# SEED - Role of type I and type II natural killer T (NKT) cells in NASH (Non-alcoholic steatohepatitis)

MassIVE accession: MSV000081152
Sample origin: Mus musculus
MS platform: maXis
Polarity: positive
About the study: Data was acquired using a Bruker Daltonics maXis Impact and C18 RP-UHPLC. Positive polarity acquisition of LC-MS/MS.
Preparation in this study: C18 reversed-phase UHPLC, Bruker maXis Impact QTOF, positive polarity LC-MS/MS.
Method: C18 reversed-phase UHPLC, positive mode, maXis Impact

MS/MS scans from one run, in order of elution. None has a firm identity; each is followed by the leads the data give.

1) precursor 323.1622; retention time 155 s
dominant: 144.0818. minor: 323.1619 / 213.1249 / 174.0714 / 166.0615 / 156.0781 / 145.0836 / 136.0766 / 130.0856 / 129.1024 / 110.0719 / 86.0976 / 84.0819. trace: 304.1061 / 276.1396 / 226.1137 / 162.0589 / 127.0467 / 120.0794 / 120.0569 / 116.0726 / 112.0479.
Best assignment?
Ion formula probably C16H23N2O5+. Confidence 0.57.
Peaks:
- 84.0819 C5H10N+
- 86.0976 C5H12N+
- 129.1024 C6H13N2O+ (C10H10O4 lost)
- 130.0856 C6H12NO2+ (C10H11NO3 lost)
- 136.0766 C8H10NO+ (C8H13NO4 lost)
- 144.0818 C10H10N+ (C6H13NO5 lost)
- 213.1249 C10H17N2O3+ (C6H6O2 lost)
- 323.1619 C16H23N2O5+ precursor

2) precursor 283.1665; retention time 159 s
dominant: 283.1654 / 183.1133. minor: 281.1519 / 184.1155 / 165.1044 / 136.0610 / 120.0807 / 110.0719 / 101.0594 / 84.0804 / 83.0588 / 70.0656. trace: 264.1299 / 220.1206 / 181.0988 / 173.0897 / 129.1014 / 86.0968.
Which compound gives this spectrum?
Ranked ion formulas (unconfirmed): C14H23N2O4+, score 0.52. Top candidate: [M+H]+ of C14H22N2O4. Under C14H23N2O4+: assigned ions: 183.1133 C9H15N2O2+, 181.0988 C9H13N2O2+, 136.0610 C4H10NO4+, 120.0807 C8H10N+, 101.0594 C5H9O2+, 86.0968 C5H12N+, 84.0804 C5H10N+, 70.0656 C4H8N+.

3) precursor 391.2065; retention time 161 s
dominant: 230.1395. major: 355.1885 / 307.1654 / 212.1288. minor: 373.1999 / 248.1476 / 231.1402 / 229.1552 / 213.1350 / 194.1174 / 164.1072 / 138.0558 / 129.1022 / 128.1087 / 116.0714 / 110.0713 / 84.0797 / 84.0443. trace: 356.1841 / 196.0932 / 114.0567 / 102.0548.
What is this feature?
Ion C17H31N2O8+, likely [M+H]+ of C17H30N2O8; structure open. Class: Carboxylic acids and derivatives. Confidence 0.90.
Peaks:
- 84.0443 C4H6NO+
- 116.0714 C5H10NO2+
- 128.1087 C7H14NO+
- 129.1022 C6H13N2O+
- 138.0558 C7H8NO2+
- 164.1072 C10H14NO+
- 194.1174 C11H16NO2+ (C6H15NO6 lost)
- 212.1288 C11H18NO3+ (C6H13NO5 lost)
- 229.1552 C11H21N2O3+ (C6H10O5 lost)
- 230.1395 C11H20NO4+ (C6H11NO4 lost)
- 307.1654 C16H23N2O4+ (CH8O4 lost)
- 355.1885 C17H27N2O6+ (2 H2O lost)
- 373.1999 C17H29N2O7+ (H2O lost)
Possible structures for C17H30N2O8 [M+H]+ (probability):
- CC(C)CC(NCC(=O)C(O)C(O)C(O)CO)C(=O)N1CCCC1C(=O)O (in silico), p=0.17
- CCC(C)C(NCC(=O)C(O)C(O)C(O)CO)C(=O)N1CCCC1C(=O)O (in silico), p=0.03
- something else, p=0.80

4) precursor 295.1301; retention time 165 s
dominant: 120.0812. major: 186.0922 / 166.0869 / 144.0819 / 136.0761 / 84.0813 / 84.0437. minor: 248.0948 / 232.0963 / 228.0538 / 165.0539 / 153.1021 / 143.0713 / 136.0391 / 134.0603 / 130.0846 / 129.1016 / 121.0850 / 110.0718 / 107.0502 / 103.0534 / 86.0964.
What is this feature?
Likely Glutamylphenylalanine, NC(CCC(=O)NC(Cc1ccccc1)C(=O)O)C(=O)O (C14H18N2O5, [M+H]+). Confidence 0.84.
Peaks:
- 84.0437 C4H6NO+
- 84.0813 C5H10N+
- 86.0964 C5H12N+
- 103.0534 C8H7+ (C6H12N2O5 lost)
- 107.0502 C7H7O+ (C7H12N2O4 lost)
- 120.0812 C8H10N+ phenylalanine immonium
- 129.1016 C6H13N2O+ (C8H6O4 lost)
- 134.0603 C8H8NO+ (C6H11NO4 lost)
- 136.0391 C7H6NO2+ (C7H13NO3 lost)
- 136.0761 C8H10NO+ (C6H9NO4 lost)
- 143.0713 C7H11O3+ (C7H8N2O2 lost)
- 144.0819 C10H10N+ (C4H9NO5 lost)
- 153.1021 C8H13N2O+ (C6H6O4 lost)
- 166.0869 C9H12NO2+ (piece *NC(Cc1ccccc1)C(=O)O)
- 186.0922 C12H12NO+ (C2H7NO4 lost)
- 232.0963 C13H14NO3+ (CH5NO2 lost)
Possible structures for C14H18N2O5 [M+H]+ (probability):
- Glutamylphenylalanine, NC(CCC(=O)NC(Cc1ccccc1)C(=O)O)C(=O)O, p=0.84
- something else, p=0.16

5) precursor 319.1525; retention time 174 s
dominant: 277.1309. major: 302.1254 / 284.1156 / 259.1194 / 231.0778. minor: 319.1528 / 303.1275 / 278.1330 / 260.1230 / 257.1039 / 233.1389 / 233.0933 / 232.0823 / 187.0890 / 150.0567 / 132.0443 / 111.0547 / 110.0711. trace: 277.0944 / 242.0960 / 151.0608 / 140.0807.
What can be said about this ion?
Precursor loses NH3 to 302.1254, H2O + NH3 to 284.1156.

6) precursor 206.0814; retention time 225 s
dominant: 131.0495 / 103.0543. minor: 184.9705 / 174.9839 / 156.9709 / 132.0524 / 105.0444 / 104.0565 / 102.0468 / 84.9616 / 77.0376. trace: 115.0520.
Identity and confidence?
Ion formula probably C11H12NO3+. A better scan would help confirm this. Confidence 0.82.
Peaks:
- 103.0543 C8H7+ (C3H5NO3 lost)
- 131.0495 C9H7O+ (C2H5NO2 lost)

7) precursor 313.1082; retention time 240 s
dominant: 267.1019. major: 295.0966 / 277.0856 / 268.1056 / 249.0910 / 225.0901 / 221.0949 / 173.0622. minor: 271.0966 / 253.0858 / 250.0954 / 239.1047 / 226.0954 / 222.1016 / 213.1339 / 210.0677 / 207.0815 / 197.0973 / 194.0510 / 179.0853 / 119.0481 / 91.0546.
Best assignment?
Ion C18H17O5+, likely [M+H]+ of C18H16O5; structure open. Confidence 0.89.
Peaks:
- 91.0546 C7H7+
- 179.0853 C14H11+ (C4H6O5 lost)
- 197.0973 C14H13O+ (C4H4O4 lost)
- 207.0815 C15H11O+ (C3H6O4 lost)
- 225.0901 C15H13O2+ (C3H4O3 lost)
- 249.0910 C17H13O2+ (CH2O2 + H2O lost)
- 253.0858 C16H13O3+ (C2H4O2 lost)
- 267.1019 C17H15O3+ (CH2O2 lost)
- 271.0966 C16H15O4+ (C2H2O lost)
- 277.0856 C18H13O3+ (2 H2O lost)
- 295.0966 C18H15O4+ (H2O lost)

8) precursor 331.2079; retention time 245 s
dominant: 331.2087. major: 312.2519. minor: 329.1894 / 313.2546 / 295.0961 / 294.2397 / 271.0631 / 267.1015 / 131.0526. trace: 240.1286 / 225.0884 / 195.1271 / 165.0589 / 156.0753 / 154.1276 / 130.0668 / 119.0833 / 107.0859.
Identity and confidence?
Fragments with one fitting formula: 130.0668 C9H8N+, 107.0859 C8H11+. Possible markers: 130.0668 (indole methylene).

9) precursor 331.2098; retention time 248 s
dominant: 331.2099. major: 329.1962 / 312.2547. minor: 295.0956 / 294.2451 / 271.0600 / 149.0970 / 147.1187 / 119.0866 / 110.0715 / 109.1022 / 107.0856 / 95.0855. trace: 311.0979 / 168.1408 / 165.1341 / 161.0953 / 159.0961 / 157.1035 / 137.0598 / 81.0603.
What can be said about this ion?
Fragments with one fitting formula: 119.0866 C9H11+, 109.1022 C8H13+, 107.0856 C8H11+, 95.0855 C7H11+.

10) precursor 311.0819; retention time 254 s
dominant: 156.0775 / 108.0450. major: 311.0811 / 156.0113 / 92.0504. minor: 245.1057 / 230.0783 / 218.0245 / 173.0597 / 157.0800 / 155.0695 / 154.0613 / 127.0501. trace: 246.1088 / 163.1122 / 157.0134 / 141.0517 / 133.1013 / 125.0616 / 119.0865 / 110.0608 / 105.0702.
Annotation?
Likely Sulfadimethoxine, COc1cc(NS(=O)(=O)c2ccc(N)cc2)nc(OC)n1 (C12H14N4O4S, [M+H]+). Class: Benzene and substituted derivatives. Confidence 0.79.
Peaks:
- 92.0504 C6H6N+ (piece *c1ccc(N)cc1)
- 108.0450 C6H6NO+
- 127.0501 C5H7N2O2+ (C7H8N2O2S lost)
- 154.0613 C6H8N3O2+ (piece *Nc1cc(OC)nc(OC)n1)
- 156.0113 C6H6NO2S+ (piece *S(=O)(=O)c1ccc(N)cc1)
- 156.0775 C6H10N3O2+ (piece *Nc1cc(OC)nc(OC)n1)
- 218.0245 C6H8N3O4S+ (piece *S(=O)(=O)Nc1cc(OC)nc(OC)n1)
- 245.1057 C12H13N4O2+ (H2O2S lost)
- 311.0811 C12H15N4O4S+ precursor
Possible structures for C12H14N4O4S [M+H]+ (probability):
- Sulfadimethoxine, COc1cc(NS(=O)(=O)c2ccc(N)cc2)nc(OC)n1, p=0.79
- sulphamoprine, COc1cc(OC)nc(NS(=O)(=O)c2ccc(N)cc2)n1, p=0.09
- Sulfadoxine, COc1ncnc(NS(=O)(=O)c2ccc(N)cc2)c1OC, p=0.05
- something else, p=0.07

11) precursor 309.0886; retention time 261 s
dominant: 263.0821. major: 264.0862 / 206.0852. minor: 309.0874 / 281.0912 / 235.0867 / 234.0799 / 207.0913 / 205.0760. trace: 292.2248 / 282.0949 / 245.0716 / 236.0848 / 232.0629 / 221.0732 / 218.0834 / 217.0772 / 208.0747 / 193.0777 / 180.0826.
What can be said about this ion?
Likely Flazin, O=C(O)c1cc2c([nH]c3ccccc32)c(-c2ccc(CO)o2)n1 (C17H12N2O4, [M+H]+). Class: Harmala alkaloids. Confidence 0.81.
Peaks:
- 205.0760 C14H9N2+ (C3H4O4 lost)
- 206.0852 C14H10N2+•
- 235.0867 C15H11N2O+ (C2H2O3 lost)
- 263.0821 C16H11N2O2+ (CH2O2 lost)
- 281.0912 C16H13N2O3+ (CO lost)
- 309.0874 C17H13N2O4+ precursor
Possible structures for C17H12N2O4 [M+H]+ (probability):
- Flazin, O=C(O)c1cc2c([nH]c3ccccc32)c(-c2ccc(CO)o2)n1, p=0.81
- something else, p=0.19

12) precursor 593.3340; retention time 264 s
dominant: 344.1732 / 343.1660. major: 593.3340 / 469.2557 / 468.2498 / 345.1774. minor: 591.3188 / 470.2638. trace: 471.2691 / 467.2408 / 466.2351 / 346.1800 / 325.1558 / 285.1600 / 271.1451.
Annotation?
Ion C33H45N4O6+, likely [M+H]+ of C33H44N4O6; structure open. Class: Tetrapyrroles and derivatives. Confidence 0.88.
Peaks:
- 343.1660 C19H23N2O4+
- 344.1732 C19H24N2O4+•
- 468.2498 C26H34N3O5+ (C7H11NO lost)
- 469.2557 C26H35N3O5+•
- 470.2638 C26H36N3O5+ (C7H9NO lost)
- 593.3340 C33H45N4O6+ precursor
Possible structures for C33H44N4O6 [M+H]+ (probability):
- CCC1=C(C)C(=O)NC1CC1=NC(=Cc2[nH]c(CC3NC(=O)C(CC)C3C)c(C)c2CCC(=O)O)C(CCC(=O)O)=C1C (in silico), p=0.12
- CCC=C(C)C(Cc1[nH]c(C=C2N=C(CC3NC(=O)C(C)=C3CC)C(C)=C2CCC(=O)O)c(CCC(=O)O)c1C)NC=O, p=0.04
- something else, p=0.84

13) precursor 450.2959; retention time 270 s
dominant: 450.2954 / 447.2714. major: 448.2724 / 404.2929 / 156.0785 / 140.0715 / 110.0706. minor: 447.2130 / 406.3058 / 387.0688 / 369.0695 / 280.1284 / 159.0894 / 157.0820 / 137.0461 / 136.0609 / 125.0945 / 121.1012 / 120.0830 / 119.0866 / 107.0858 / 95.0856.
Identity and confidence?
Ion C24H40N3O5+, likely [M+H]+ of C24H39N3O5; structure open. A better scan would help confirm this. Confidence 0.75.
Peaks:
- 95.0856 C7H11+
- 107.0858 C8H11+
- 110.0706 C5H8N3+
- 119.0866 C9H11+
- 121.1012 C9H13+
- 136.0609 C4H10NO4+
- 137.0461 C4H9O5+
- 140.0715 C7H10NO2+
- 280.1284 C13H18N3O4+ (C11H22O lost)
- 404.2929 C23H38N3O3+ (CH2O2 lost)
- 406.3058 C23H40N3O3+ (CO2 lost)
- 450.2954 C24H40N3O5+ precursor

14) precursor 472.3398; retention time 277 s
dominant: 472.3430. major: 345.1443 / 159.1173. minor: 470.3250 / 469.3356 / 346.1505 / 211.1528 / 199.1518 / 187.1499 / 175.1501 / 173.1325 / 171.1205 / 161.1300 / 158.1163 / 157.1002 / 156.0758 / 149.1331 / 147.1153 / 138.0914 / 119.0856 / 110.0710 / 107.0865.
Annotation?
Fragments with one fitting formula: 159.1173 C12H15+, 149.1331 C11H17+, 119.0856 C9H11+, 107.0865 C8H11+.

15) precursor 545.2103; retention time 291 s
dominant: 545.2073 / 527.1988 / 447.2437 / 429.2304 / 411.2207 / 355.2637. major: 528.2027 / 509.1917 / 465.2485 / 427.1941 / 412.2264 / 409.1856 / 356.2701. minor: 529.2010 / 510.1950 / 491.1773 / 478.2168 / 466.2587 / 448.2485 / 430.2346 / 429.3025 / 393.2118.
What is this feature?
Precursor loses H2O to 527.1988, 2 H2O to 509.1917, 3 H2O to 491.1773.

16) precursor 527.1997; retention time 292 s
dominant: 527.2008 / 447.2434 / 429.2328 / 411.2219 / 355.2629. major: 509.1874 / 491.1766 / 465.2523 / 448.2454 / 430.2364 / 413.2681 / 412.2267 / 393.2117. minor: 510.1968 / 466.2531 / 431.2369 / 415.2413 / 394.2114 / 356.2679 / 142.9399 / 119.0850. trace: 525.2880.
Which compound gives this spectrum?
Precursor loses H2O to 509.1874, 2 H2O to 491.1766, SO3 to 447.2434.

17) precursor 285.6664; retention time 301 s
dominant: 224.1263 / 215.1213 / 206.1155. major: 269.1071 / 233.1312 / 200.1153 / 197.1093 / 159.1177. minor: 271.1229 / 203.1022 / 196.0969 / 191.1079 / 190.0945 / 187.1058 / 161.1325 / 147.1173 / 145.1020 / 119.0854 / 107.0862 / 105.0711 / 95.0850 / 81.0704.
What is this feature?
Fragments with one fitting formula: 81.0704 C6H9+.

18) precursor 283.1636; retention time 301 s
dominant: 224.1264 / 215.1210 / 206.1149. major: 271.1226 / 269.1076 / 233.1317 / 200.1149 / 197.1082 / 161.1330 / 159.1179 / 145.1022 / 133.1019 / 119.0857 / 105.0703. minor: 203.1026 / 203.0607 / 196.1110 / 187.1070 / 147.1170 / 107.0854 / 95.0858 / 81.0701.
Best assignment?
Fragments with one fitting formula: 147.1170 C11H15+, 119.0857 C9H11+, 105.0703 C8H9+, 95.0858 C7H11+, 81.0701 C6H9+.

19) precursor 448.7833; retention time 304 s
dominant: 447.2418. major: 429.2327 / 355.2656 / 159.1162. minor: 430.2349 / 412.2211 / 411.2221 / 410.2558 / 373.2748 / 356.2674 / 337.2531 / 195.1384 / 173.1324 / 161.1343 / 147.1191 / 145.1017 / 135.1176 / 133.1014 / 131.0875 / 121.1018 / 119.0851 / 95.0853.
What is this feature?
Fragments with one fitting formula: 161.1343 C12H17+, 135.1176 C10H15+, 133.1014 C10H13+, 121.1018 C9H13+.

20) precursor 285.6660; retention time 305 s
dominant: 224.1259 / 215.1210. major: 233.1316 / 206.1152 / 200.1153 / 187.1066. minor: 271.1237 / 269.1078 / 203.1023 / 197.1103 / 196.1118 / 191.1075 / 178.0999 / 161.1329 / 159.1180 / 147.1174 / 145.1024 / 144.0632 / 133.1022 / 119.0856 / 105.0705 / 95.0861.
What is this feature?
Unassigned.

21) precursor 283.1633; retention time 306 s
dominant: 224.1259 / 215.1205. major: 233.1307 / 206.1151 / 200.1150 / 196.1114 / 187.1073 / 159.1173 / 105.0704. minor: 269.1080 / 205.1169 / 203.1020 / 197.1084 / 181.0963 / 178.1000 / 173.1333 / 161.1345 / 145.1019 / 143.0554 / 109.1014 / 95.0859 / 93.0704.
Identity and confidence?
Fragments with one fitting formula: 109.1014 C8H13+, 95.0859 C7H11+.

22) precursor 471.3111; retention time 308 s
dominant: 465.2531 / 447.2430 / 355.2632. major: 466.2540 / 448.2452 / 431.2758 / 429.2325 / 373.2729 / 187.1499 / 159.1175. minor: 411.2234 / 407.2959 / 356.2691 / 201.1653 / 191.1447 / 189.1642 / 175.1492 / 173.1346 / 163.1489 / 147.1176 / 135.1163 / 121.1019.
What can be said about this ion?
Fragments with one fitting formula: 163.1489 C12H19+, 159.1175 C12H15+, 147.1176 C11H15+, 121.1019 C9H13+.
